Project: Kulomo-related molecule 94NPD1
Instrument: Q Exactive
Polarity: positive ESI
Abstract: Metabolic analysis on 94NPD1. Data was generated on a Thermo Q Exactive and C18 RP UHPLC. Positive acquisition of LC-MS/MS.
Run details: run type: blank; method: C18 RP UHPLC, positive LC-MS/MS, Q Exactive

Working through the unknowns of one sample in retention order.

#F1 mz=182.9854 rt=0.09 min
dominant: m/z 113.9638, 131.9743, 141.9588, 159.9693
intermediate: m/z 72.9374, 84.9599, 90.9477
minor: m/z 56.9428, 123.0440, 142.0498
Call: Likely inorganic or metal-containing ion. (p = 0.80)

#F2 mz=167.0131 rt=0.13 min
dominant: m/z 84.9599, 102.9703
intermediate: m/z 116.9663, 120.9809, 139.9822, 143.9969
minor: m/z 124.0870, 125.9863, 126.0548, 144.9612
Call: Likely inorganic or metal-containing ion. (p = 0.80)

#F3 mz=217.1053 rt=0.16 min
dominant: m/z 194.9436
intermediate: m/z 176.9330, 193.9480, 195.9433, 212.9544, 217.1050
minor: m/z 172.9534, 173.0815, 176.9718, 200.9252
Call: Likely inorganic or metal-containing ion. (p = 0.80)

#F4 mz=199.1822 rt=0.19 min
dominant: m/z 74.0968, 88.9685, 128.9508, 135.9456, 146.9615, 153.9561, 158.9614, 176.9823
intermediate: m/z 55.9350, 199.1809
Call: C11H23N2O+; most likely C11H22N2O as [M+H]+. No structure assigned. Much of the strong signal is not assigned to this ion.

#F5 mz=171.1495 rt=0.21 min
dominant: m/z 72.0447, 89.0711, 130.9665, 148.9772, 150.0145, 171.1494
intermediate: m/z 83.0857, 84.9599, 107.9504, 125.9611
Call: Composition C9H19N2O+; not identified further.

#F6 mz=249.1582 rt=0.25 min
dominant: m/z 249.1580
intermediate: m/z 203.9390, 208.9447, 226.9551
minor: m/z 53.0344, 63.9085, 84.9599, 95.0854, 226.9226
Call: Likely inorganic or metal-containing ion. (p = 0.80)

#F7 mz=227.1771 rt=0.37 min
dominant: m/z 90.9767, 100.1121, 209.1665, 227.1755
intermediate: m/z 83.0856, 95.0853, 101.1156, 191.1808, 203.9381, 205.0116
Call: Precursor loses H2O to 209.1665. Tentatively 1,8-diazacyclotetradecane-2,7-dione, O=C1CCCCC(=O)NCCCCCCN1 (C12H22N2O2, [M+H]+). This scan alone may not settle the call. (p = 0.58).
Possible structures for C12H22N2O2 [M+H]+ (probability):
  0.58 1,8-diazacyclotetradecane-2,7-dione, O=C1CCCCC(=O)NCCCCCCN1
  0.42 something else

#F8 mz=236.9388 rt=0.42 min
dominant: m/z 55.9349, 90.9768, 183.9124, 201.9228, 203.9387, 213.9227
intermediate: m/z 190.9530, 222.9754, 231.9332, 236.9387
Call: Likely inorganic or metal-containing ion. (p = 0.80)

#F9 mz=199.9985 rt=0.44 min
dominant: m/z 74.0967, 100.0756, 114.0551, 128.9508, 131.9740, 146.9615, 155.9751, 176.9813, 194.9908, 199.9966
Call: Likely inorganic or metal-containing ion. (p = 0.80)

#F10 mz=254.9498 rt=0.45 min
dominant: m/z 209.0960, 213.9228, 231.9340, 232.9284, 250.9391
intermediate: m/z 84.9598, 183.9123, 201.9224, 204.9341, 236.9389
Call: Likely inorganic or metal-containing ion. (p = 0.80)

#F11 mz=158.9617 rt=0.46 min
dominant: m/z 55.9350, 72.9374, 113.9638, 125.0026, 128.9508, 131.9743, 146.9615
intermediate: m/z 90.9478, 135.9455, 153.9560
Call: Likely inorganic or metal-containing ion. (p = 0.80)

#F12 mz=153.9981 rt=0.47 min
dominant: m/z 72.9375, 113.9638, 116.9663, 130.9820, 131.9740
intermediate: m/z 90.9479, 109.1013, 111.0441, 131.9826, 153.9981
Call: Likely inorganic or metal-containing ion. This scan alone may not settle the call. (p = 0.78)

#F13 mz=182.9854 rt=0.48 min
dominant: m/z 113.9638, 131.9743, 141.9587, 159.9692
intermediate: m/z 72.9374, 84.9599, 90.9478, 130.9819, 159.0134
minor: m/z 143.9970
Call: Likely inorganic or metal-containing ion. (p = 0.80)

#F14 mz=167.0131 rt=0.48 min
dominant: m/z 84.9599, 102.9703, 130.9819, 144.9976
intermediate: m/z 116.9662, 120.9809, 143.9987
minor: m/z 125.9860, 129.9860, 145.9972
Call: Likely inorganic or metal-containing ion. (p = 0.80)

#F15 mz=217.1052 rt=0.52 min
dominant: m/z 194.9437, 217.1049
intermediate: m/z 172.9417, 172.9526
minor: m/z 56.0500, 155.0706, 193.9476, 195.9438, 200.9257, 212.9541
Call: Likely inorganic or metal-containing ion. This scan alone may not settle the call. (p = 0.78)

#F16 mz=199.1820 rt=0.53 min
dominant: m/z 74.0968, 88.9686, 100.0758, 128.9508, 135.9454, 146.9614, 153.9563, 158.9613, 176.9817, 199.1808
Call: C11H23N2O+; most likely C11H22N2O as [M+H]+. No structure assigned. Much of the strong signal is not assigned to this ion.

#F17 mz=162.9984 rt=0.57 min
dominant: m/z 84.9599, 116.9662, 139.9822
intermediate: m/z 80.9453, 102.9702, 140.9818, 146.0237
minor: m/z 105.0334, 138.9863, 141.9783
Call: Likely inorganic or metal-containing ion. This scan alone may not settle the call. (p = 0.78)

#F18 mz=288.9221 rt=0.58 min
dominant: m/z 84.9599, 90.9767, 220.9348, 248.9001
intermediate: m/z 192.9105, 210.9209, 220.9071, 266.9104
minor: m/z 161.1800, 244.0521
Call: Likely inorganic or metal-containing ion. (p = 0.80)

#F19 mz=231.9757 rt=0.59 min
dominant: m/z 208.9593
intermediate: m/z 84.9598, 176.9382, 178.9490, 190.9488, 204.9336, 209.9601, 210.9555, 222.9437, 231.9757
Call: Likely inorganic or metal-containing ion. (p = 0.80)

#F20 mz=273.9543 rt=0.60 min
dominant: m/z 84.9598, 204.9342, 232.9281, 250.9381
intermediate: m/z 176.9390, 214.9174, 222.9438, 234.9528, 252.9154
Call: Likely inorganic or metal-containing ion. (p = 0.80)

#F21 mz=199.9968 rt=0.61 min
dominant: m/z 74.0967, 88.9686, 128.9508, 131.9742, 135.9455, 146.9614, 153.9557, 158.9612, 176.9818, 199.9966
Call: Likely inorganic or metal-containing ion. (p = 0.80)

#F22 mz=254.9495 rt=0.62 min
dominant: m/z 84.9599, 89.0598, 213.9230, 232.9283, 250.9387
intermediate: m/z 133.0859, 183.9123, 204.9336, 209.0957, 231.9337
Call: Likely inorganic or metal-containing ion. (p = 0.80)

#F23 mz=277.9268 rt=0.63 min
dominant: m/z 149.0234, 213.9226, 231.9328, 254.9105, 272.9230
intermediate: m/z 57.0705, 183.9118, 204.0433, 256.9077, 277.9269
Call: Likely inorganic or metal-containing ion. (p = 0.80)

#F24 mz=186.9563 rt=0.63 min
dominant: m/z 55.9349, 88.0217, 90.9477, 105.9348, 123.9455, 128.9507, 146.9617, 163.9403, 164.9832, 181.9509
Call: Likely inorganic or metal-containing ion. (p = 0.80)

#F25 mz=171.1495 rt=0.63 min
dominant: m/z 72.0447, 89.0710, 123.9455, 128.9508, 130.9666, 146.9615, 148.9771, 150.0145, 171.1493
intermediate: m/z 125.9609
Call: Tentative composition C9H19N2O+. This scan alone may not settle the call. Much of the strong signal is not assigned to this ion.

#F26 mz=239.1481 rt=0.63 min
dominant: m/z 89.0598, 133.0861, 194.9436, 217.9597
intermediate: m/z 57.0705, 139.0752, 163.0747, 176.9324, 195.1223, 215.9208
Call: [M+H]+ of C10H22O6, probably pentaethylene glycol, OCCOCCOCCOCCOCCO. Much of the strong signal is not assigned to this ion.

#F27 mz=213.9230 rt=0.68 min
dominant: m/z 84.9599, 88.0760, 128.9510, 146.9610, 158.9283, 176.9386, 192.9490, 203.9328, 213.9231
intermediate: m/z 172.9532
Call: Likely inorganic or metal-containing ion. This scan alone may not settle the call. (p = 0.78)

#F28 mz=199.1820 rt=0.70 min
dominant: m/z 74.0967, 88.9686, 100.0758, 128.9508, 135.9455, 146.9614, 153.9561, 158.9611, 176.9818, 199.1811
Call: C11H23N2O+; most likely C11H22N2O as [M+H]+. No structure assigned. Much of the strong signal is not assigned to this ion.

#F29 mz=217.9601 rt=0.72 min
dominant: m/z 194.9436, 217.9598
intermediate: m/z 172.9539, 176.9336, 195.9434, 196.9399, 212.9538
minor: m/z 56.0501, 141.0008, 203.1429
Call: Likely inorganic or metal-containing ion. (p = 0.80)

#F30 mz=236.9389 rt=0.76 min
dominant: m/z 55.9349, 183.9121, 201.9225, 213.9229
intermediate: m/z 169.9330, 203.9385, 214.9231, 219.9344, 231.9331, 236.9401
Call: Likely inorganic or metal-containing ion. (p = 0.80)

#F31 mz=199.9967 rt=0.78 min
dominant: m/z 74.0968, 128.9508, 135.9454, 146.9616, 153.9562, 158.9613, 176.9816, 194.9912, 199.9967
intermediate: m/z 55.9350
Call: Likely inorganic or metal-containing ion. (p = 0.80)

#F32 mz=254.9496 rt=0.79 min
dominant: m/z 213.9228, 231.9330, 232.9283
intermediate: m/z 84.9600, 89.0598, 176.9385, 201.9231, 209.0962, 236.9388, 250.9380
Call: Likely inorganic or metal-containing ion. (p = 0.80)

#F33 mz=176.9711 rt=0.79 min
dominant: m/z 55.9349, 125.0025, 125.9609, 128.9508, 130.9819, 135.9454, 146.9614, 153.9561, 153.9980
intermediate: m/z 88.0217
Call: Likely inorganic or metal-containing ion. (p = 0.80)

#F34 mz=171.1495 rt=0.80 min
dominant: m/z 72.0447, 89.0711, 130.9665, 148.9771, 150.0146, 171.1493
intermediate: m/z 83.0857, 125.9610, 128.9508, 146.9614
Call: C9H19N2O+; most likely C9H18N2O as [M+H]+. No structure assigned.
